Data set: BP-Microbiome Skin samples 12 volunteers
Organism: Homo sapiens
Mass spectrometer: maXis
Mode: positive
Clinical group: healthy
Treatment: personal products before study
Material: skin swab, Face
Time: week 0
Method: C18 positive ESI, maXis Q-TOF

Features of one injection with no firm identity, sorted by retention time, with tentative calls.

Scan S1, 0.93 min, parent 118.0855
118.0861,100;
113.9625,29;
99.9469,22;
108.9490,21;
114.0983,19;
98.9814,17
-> Tentative composition C5H12NO2+. This scan alone may not settle the call.

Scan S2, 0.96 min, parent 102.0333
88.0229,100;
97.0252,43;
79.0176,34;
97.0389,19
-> Tentative composition C7H4N+. May be an in-source fragment. Some main peaks are unassigned, so the spectrum may be mixed.

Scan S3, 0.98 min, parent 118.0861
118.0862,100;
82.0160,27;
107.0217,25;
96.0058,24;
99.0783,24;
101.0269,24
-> Tentative composition C5H12NO2+.

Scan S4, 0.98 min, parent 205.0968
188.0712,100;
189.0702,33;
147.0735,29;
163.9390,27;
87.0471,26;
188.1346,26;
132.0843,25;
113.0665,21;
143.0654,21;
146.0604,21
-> Ion C11H13N2O2+, likely [M+H]+ of C11H12N2O2; structure open. Some main peaks are unassigned, so the spectrum may be mixed.

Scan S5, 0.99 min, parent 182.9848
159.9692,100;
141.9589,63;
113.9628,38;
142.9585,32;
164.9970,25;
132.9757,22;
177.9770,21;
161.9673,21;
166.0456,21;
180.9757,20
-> Reads as inorganic or metal-containing ion. This scan alone may not settle the call.

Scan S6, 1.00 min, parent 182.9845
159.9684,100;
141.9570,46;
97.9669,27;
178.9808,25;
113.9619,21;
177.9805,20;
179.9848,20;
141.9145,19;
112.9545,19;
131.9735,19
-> Reads as inorganic or metal-containing ion. This scan alone may not settle the call.

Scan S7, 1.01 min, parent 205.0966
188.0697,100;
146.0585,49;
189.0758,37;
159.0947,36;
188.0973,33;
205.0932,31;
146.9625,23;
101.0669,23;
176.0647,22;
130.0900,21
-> Ion C11H13N2O2+, likely [M+H]+ of C11H12N2O2; structure open. Some main peaks are unassigned, so the spectrum may be mixed.

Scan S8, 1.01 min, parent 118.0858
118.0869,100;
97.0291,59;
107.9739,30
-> The ion is C5H12NO2+. This scan alone may not settle the call.

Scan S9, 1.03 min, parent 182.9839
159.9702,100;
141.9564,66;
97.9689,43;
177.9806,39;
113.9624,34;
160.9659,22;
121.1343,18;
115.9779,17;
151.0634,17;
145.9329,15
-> Reads as inorganic or metal-containing ion. This scan alone may not settle the call.

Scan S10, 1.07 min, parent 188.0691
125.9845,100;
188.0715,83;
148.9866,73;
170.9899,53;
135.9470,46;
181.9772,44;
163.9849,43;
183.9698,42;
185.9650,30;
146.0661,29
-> The ion is C11H10NO2+. This scan alone may not settle the call. Some main peaks are unassigned, so the spectrum may be mixed.

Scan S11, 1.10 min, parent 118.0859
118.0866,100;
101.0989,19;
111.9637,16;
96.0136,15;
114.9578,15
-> The ion is C5H12NO2+. This scan alone may not settle the call.

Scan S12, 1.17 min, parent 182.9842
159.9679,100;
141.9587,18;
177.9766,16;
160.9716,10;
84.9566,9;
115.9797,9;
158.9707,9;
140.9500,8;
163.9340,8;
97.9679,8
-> Reads as inorganic or metal-containing ion.

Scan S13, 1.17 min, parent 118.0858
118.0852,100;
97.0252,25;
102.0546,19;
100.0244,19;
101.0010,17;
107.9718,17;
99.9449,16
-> Tentative composition C5H12NO2+.

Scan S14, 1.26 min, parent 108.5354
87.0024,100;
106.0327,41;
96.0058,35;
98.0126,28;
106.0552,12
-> Reads as inorganic or metal-containing ion. This scan alone may not settle the call.

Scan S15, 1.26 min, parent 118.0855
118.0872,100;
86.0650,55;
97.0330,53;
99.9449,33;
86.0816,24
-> Tentative composition C5H12NO2+. This scan alone may not settle the call. Some main peaks are unassigned, so the spectrum may be mixed.

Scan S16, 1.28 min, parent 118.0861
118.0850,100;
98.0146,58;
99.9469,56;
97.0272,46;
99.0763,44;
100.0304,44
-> Tentative composition C5H12NO2+. Some main peaks are unassigned, so the spectrum may be mixed.

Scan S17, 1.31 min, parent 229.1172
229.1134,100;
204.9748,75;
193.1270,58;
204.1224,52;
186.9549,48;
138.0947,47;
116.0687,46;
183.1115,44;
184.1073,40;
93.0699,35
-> Precursor loses CH2O2 to 183.1115. By mass alone: 93.0699 C7H9+. No formula scored well. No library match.

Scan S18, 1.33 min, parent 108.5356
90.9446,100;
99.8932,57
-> Reads as inorganic or metal-containing ion. This scan alone may not settle the call.

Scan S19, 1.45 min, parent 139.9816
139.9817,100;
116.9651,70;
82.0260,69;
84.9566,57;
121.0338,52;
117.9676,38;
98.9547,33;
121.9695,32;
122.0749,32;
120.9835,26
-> Reads as inorganic or metal-containing ion. This scan alone may not settle the call.

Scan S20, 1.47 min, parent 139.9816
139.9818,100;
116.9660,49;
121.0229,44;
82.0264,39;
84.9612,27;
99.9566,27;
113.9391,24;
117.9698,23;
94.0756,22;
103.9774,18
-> Reads as inorganic or metal-containing ion. This scan alone may not settle the call.

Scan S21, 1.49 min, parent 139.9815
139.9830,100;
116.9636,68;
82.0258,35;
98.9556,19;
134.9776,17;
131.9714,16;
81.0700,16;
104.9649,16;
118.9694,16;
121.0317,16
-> Reads as inorganic or metal-containing ion. This scan alone may not settle the call.

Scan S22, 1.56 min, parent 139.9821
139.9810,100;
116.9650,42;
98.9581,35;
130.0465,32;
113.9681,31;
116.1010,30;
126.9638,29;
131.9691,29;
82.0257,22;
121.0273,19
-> Reads as inorganic or metal-containing ion. This scan alone may not settle the call.

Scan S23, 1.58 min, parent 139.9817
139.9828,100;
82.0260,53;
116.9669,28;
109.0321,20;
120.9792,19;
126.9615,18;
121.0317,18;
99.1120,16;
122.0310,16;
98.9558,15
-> Reads as inorganic or metal-containing ion. This scan alone may not settle the call.

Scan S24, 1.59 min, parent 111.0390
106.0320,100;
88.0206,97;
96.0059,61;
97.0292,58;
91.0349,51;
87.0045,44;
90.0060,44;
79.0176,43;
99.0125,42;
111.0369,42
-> No formula scored well. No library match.

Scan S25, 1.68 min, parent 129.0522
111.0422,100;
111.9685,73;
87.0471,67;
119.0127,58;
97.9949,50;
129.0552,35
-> Tentative composition C4H10NaO3+. Some main peaks are unassigned, so the spectrum may be mixed.

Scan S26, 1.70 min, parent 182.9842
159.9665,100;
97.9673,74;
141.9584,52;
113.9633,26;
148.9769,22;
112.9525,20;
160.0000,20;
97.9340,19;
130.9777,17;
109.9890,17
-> Reads as inorganic or metal-containing ion.

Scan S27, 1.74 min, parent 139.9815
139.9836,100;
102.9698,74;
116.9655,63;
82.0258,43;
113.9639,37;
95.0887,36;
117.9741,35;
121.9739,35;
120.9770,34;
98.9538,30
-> Reads as inorganic or metal-containing ion. This scan alone may not settle the call.

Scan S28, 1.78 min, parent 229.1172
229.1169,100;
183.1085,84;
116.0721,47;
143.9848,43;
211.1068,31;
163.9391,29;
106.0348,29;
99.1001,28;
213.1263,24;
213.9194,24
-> The ion is C10H17N2O4+. This scan alone may not settle the call.

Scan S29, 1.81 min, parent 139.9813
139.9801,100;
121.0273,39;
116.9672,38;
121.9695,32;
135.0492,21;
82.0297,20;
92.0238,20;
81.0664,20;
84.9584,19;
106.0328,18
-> Reads as inorganic or metal-containing ion. This scan alone may not settle the call.

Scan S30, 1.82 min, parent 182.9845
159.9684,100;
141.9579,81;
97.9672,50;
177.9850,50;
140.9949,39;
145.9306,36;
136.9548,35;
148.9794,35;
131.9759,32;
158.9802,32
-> Reads as inorganic or metal-containing ion. This scan alone may not settle the call.
